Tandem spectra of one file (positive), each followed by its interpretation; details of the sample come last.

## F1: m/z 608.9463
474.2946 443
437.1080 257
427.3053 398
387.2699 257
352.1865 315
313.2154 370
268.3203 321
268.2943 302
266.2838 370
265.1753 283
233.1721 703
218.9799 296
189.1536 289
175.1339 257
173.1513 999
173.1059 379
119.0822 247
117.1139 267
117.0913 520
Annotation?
By mass alone: 117.1139 C4H13N4+, 117.0913 C6H13O2+. No formula scored well. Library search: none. tR 579 s.

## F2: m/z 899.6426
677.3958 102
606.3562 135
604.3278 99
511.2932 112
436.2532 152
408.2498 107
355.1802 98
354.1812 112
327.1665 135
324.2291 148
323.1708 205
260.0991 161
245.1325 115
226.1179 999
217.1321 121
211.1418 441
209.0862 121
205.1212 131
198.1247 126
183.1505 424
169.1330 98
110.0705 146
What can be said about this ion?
By mass alone: 110.0705 C5H8N3+. No formula scored well. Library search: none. tR 300 s.

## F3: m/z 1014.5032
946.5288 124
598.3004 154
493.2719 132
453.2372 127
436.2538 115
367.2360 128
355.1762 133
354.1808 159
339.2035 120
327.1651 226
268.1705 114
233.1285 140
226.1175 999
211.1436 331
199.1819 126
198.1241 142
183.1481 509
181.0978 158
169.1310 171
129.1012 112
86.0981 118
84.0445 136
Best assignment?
By mass alone: 84.0445 C4H6NO+. No formula scored well. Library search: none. tR 304 s.

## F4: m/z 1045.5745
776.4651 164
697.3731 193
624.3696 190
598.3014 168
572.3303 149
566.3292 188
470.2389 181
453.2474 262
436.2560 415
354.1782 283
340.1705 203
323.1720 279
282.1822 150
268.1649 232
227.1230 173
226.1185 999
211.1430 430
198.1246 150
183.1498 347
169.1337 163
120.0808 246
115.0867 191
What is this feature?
By mass alone: 169.1337 C9H17N2O+, 120.0808 C8H10N+, 115.0867 C5H11N2O+. Often a marker: 120.0808 (phenylalanine immonium); isomers are possible. No formula scored well. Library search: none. tR 320 s.

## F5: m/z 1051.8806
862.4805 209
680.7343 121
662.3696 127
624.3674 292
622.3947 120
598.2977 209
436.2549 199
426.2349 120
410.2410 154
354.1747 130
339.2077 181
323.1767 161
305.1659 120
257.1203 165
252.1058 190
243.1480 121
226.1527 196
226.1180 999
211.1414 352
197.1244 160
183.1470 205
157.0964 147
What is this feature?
No formula scored well. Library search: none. tR 299 s.

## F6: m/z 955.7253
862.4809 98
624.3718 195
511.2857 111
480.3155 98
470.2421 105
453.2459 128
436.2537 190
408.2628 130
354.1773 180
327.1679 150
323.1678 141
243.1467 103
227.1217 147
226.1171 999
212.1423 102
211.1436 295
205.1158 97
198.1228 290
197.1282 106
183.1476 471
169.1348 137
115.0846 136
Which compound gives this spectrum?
No formula scored well. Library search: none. tR 302 s.

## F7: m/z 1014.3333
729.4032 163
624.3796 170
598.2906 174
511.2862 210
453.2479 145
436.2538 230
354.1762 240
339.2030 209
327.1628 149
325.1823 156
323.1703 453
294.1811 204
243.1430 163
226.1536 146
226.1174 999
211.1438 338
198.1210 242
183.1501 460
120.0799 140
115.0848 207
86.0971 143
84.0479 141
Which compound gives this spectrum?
By mass alone: 120.0799 C8H10N+, 86.0971 C5H12N+. No formula scored well. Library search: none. tR 305 s.

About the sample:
Sample origin: Homo sapiens
Acquired on: maXis
Method: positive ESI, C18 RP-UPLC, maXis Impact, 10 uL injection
Extract: methanol-water (4:1)
Clinical group: healthy
Material: breast milk
Keywords: breast milk, GNPS, SEED CMI
